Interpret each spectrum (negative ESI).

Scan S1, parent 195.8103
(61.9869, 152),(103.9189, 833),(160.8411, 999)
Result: Likely inorganic or metal-containing ion. (p = 0.80). tR 429 s. Energy setting: 60.

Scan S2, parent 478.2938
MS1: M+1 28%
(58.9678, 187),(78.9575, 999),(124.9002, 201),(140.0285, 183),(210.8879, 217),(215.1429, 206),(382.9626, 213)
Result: Tentative composition C23H45NO7P-. A better scan would help confirm this. Much of the strong signal is not assigned to this ion. tR 446 s. Energy setting: 60.

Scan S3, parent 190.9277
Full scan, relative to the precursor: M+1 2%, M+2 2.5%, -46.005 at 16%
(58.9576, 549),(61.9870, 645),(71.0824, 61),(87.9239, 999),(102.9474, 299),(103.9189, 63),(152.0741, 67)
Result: Likely inorganic or metal-containing ion. (p = 0.80). tR 427 s. Energy setting: 60.

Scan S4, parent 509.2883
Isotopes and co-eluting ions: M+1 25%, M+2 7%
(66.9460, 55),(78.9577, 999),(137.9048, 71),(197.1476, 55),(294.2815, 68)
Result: Tentative composition C24H46O9P-. tR 437 s. Energy setting: 60.

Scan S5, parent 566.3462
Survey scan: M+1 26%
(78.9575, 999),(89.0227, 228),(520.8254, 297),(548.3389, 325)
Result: Tentative composition C27H53NO9P-. Much of the strong signal is not assigned to this ion. tR 455 s. Energy setting: 60.

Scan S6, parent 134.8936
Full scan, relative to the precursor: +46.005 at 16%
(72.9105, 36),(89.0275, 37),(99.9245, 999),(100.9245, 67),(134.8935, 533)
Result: Likely inorganic or metal-containing ion. A better scan would help confirm this. (p = 0.78). tR 451 s. Energy setting: 60.

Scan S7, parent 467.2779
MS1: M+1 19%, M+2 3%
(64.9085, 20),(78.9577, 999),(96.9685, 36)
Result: Tentative composition C22H44O8P-. A better scan would help confirm this. tR 433 s. Energy setting: 60.

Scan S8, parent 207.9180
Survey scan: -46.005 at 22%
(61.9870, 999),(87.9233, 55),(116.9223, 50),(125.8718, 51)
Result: Likely inorganic or metal-containing ion. (p = 0.80). tR 431 s. Energy setting: 60.

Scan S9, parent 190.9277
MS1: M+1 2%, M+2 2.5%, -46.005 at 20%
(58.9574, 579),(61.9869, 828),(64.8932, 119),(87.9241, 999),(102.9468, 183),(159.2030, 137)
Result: Likely inorganic or metal-containing ion. (p = 0.80). tR 440 s. Energy setting: 60.

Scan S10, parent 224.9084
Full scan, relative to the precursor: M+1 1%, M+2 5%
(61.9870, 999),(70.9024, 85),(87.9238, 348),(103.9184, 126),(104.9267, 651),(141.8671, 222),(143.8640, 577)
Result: Likely inorganic or metal-containing ion. (p = 0.80). tR 429 s. Energy setting: 60.

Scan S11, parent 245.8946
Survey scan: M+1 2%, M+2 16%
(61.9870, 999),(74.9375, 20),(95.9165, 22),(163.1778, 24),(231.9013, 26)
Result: Likely inorganic or metal-containing ion. (p = 0.65). tR 431 s. Energy setting: 60.

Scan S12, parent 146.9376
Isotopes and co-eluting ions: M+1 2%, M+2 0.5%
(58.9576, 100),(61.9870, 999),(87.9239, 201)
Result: Likely inorganic or metal-containing ion. (p = 0.80). tR 448 s. Energy setting: 60.

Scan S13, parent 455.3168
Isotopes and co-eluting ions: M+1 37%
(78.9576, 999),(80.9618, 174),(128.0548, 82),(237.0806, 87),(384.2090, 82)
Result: Tentative composition C29H43O4-. Much of the strong signal is not assigned to this ion. tR 435 s. Energy setting: 60.

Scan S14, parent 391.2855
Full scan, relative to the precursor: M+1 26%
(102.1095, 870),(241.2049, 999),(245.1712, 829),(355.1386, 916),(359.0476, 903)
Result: Tentative composition C24H39O4-. Much of the strong signal is not assigned to this ion. tR 431 s. Energy setting: 60.

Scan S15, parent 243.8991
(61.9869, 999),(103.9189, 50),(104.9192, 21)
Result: Likely inorganic or metal-containing ion. (p = 0.80). tR 424 s. Energy setting: 60.

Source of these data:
Source: Rattus norvegicus
Instrument: Thermo Q Exactive Orbitrap
Health: healthy control
Material: feces
Treatment: normal saline (control)
Sample metadata: concentration: 0.90%; duration: 2 weeks; chromatography: Reversed phase; ACQUITY UPLC HSS T3 (100 x 2.1mm, 1.8um)
Study: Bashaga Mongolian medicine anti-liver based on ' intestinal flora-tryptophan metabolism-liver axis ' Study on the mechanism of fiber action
